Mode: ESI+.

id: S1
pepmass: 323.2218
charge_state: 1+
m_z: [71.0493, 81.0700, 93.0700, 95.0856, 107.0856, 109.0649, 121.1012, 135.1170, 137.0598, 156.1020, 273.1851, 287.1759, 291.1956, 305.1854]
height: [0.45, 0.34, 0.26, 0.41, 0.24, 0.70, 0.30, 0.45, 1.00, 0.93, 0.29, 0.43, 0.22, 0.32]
Neutral losses: CH4O to 291.1956. Best ion formula, uncertain: C19H31O4+. It comes off at 4.7 min.

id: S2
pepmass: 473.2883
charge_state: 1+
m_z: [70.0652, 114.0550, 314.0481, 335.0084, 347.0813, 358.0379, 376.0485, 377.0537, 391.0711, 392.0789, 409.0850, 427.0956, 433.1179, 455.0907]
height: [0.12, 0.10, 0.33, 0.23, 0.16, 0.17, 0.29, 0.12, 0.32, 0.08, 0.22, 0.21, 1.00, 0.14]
By mass alone: 114.0550 C5H8NO2+, 70.0652 C4H8N+. No confident formula. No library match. It comes off at 4.7 min.

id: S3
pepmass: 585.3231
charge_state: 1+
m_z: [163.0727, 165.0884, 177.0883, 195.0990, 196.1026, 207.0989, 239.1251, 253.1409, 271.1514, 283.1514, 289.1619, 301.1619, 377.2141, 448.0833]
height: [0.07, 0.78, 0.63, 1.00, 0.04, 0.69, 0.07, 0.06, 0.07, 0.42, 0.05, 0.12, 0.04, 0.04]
Tentative formulas, best first: C28H50NaO11+ (87% of fragment height). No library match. It comes off at 4.7 min.

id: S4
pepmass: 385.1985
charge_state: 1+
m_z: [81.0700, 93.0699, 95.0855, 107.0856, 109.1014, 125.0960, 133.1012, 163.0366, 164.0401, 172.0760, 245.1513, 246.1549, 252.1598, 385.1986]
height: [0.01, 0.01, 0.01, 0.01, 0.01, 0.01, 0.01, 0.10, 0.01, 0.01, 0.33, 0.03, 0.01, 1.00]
Likely formula C21H30O5 ([M+Na]+, ion C21H30NaO5+). It comes off at 4.7 min.
Ranked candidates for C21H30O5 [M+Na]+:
- Talarolutin A, CC1CC(=O)C2=C(O1)OC1(C)CCC3C(C)(C)C(O)CC(=O)C3(C)C1C2, p=6%
- CC1CC(=O)C2=C(O1)OC1(C)CCC3(O)C(C)(C)CCC(=O)C3(C)C1C2, p=4%
- not listed, p=90%

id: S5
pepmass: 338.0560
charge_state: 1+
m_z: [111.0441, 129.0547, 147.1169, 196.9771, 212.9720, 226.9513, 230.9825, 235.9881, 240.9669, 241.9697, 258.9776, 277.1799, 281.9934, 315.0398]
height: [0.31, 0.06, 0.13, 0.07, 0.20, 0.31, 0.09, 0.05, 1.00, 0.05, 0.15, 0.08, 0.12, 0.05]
Reads as inorganic or metal-containing ion. This scan alone may not settle the call. It comes off at 4.7 min.

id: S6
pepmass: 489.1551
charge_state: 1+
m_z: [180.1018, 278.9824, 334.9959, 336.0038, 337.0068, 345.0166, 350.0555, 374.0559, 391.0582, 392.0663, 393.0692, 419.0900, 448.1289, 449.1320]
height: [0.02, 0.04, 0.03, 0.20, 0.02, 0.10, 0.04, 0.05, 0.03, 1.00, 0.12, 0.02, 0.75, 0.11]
No confident formula. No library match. It comes off at 4.7 min.

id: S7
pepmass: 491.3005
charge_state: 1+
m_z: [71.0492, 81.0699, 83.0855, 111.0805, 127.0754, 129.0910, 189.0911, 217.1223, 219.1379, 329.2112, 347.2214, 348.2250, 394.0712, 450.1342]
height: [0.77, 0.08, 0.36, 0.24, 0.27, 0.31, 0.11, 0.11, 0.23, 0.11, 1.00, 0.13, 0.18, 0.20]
Best ion formula, uncertain: C28H43O7+. It comes off at 4.8 min.

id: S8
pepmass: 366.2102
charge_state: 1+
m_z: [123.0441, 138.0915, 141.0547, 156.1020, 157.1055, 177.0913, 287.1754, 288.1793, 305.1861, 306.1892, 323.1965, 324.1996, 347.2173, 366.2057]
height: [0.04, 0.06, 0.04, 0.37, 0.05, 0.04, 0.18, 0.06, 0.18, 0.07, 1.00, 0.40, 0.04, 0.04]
By mass alone: 156.1020 C8H14NO2+, 138.0915 C8H12NO+. No confident formula. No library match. It comes off at 4.8 min.

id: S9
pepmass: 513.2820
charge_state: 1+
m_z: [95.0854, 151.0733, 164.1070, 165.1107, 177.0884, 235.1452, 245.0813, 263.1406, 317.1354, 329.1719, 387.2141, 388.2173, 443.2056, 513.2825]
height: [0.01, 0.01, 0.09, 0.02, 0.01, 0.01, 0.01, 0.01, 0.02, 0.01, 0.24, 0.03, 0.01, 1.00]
Best ion formula, uncertain: C28H42NaO7+. It comes off at 4.8 min.

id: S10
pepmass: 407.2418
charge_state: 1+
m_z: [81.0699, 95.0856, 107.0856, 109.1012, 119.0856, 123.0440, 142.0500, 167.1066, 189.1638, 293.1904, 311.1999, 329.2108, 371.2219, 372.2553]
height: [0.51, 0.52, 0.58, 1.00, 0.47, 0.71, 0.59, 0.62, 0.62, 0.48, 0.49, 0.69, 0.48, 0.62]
Neutral losses: 2 H2O to 371.2219. Likely formula C23H34O6 ([M+H]+, ion C23H35O6+). This scan alone may not settle the call. It comes off at 4.8 min.

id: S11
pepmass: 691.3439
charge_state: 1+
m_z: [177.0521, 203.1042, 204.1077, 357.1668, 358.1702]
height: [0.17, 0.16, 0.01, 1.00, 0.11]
Likely formula C19H26O5 ([2M+Na]+, ion C38H52NaO10+). This ion alone may not settle the call. It comes off at 4.8 min.

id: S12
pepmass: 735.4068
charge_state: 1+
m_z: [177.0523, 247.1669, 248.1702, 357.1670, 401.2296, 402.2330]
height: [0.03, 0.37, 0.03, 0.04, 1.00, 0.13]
Likely formula C41H60O10 ([M+Na]+, ion C41H60NaO10+). This ion alone may not settle the call. It comes off at 4.8 min.

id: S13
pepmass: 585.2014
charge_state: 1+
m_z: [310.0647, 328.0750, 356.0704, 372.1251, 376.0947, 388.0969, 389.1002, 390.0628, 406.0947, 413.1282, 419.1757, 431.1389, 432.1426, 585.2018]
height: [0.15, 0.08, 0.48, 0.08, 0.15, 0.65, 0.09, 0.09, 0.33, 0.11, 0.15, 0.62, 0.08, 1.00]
Tentative formulas, best first: C28H33N4O8S+ (97% of fragment height). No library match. It comes off at 4.8 min.

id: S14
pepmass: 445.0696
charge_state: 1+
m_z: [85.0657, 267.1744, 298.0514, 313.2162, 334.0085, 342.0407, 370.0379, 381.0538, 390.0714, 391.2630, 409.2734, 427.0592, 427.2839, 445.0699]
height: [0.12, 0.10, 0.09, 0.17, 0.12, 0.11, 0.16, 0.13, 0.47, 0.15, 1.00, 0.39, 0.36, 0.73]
Neutral losses: H2O to 427.0592, CH2O2 + H2O to 381.0538, C2H5NO2 to 370.0379. Best ion formula, uncertain: C20H17N2O8S+. It comes off at 4.8 min.

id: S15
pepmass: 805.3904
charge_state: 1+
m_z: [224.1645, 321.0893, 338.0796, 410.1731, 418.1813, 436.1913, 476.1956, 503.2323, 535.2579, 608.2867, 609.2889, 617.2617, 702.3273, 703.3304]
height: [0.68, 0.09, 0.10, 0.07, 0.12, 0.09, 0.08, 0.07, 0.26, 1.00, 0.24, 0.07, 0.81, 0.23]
No confident formula. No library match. It comes off at 4.8 min.

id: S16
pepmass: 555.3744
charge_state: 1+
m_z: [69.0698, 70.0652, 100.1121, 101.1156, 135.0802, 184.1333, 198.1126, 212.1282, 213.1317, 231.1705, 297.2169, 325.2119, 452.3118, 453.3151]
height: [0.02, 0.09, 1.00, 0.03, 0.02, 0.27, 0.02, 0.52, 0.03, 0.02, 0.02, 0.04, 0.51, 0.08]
Likely formula C28H50N4O7 ([M+H]+, ion C28H51N4O7+). It comes off at 4.8 min.

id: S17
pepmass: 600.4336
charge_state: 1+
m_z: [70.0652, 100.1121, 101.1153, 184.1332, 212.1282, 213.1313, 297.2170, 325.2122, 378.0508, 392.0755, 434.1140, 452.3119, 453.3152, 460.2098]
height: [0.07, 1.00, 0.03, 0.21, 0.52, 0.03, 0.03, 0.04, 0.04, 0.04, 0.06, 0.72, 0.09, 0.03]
Likely formula C30H54N4O7 ([M+NH4]+, ion C30H58N5O7+). Likely class: Carboxylic acids and derivatives. It comes off at 4.8 min.

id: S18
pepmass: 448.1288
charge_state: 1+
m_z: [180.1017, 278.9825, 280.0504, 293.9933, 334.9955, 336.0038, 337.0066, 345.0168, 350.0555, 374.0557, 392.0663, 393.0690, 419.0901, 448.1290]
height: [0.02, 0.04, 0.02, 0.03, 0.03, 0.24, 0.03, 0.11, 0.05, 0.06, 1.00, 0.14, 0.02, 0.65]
Reads as metal adduct ion. It comes off at 4.8 min.

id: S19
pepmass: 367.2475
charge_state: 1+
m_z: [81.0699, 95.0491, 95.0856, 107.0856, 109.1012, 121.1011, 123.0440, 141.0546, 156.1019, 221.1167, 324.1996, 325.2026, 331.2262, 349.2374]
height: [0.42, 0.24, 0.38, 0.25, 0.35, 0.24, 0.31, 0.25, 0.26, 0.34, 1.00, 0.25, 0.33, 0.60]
Neutral losses: H2O to 349.2374, 2 H2O to 331.2262. Likely formula C21H34O5 ([M+H]+, ion C21H35O5+). It comes off at 4.8 min.

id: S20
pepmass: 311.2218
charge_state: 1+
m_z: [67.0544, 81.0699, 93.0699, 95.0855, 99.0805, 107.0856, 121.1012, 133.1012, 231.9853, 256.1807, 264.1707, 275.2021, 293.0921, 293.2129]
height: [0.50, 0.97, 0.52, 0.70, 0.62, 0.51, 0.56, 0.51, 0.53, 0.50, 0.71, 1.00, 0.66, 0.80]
Ion formula C18H31O4+; adduct and structure open. It comes off at 4.8 min.

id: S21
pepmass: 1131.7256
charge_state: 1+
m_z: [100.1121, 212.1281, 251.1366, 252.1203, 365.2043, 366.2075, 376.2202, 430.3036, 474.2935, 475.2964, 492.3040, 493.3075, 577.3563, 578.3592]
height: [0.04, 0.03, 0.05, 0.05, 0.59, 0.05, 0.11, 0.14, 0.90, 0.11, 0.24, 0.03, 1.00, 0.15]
Ion formula C56H100N8NaO14+; adduct and structure open. Likely class: Carboxylic acids and derivatives. It comes off at 4.8 min.

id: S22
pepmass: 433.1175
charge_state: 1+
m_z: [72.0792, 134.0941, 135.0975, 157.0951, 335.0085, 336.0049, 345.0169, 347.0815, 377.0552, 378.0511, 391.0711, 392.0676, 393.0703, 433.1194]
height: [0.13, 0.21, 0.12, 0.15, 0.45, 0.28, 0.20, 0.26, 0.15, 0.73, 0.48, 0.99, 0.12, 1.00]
Neutral losses: C3H6 to 391.0711, C4H8 to 377.0552. No confident formula. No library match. It comes off at 4.9 min.

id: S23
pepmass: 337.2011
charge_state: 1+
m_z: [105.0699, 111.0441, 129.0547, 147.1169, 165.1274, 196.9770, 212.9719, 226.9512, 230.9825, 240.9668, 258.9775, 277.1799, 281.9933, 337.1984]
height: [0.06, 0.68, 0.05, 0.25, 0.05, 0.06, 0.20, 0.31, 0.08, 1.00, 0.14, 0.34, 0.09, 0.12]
Neutral losses: C2H4O2 to 277.1799. By mass alone: 165.1274 C11H17O+, 147.1169 C11H15+, 111.0441 C6H7O2+, 105.0699 C8H9+. No confident formula. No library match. It comes off at 4.9 min.

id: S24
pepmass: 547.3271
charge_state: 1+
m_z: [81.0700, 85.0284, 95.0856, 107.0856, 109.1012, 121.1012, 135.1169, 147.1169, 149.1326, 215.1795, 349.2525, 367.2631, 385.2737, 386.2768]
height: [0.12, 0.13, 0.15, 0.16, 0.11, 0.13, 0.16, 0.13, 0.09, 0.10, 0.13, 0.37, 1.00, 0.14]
Neutral losses: C6H10O5 to 385.2737, C6H12O6 to 367.2631. Likely formula C31H46O8 ([M+H]+, ion C31H47O8+). It comes off at 4.9 min.

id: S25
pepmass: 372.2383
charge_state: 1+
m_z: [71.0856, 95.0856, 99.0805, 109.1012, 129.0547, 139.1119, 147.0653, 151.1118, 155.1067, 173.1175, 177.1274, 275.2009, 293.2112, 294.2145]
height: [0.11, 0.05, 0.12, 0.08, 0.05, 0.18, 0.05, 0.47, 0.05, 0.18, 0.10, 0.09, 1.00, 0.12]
Best ion formula, uncertain: C19H34NO6+. This ion alone may not settle the call. It comes off at 4.9 min.

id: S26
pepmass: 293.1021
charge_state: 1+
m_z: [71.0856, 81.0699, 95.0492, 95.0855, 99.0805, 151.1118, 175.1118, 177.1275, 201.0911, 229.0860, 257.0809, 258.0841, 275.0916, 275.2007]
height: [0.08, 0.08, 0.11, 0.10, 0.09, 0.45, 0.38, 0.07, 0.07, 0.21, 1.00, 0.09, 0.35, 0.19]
Neutral losses: H2O to 275.0916, 2 H2O to 257.0809, CH2O2 + H2O to 229.0860. Tentatively Altenuene, COc1cc(O)c2c(c1)C1=CC(O)C(O)CC1(C)OC2=O or a related isomer (C15H16O6, [M+H]+). It comes off at 4.9 min.
Ranked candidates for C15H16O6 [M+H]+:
- Altenuene, COc1cc(O)c2c(c1)C1=CC(O)C(O)CC1(C)OC2=O, p=37%
- not listed, p=63%

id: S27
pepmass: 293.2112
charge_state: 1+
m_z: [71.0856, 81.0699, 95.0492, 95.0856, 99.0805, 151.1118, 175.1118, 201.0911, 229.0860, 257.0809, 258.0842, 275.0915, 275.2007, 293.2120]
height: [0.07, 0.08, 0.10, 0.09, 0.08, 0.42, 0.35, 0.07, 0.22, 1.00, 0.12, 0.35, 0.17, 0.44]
Neutral losses: H2O to 275.2007. Ion formula C18H29O3+; adduct and structure open. It comes off at 5.0 min.

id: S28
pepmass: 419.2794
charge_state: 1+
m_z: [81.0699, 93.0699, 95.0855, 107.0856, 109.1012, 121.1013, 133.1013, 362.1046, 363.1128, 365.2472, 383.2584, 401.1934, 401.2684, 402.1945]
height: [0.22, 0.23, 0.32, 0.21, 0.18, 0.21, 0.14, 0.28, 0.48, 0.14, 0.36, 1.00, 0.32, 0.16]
Neutral losses: H2O to 401.2684, 2 H2O to 383.2584, 3 H2O to 365.2472. Likely formula C25H38O5 ([M+H]+, ion C25H39O5+). It comes off at 5.0 min.

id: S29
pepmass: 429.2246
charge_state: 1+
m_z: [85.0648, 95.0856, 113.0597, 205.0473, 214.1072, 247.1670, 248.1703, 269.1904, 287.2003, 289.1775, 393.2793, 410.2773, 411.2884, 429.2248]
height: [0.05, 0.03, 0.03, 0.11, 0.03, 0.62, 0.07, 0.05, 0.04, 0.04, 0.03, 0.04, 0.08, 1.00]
Best ion formula, uncertain: C23H34NaO6+. It comes off at 5.0 min.

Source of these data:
Instrument: Q Exactive
Preparation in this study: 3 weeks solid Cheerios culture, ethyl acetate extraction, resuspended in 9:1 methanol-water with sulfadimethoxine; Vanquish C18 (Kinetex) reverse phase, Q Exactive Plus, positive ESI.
Run type: pooled QC
Method: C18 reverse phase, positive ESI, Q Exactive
Project: Chemical and Genetic Fungal Diversity
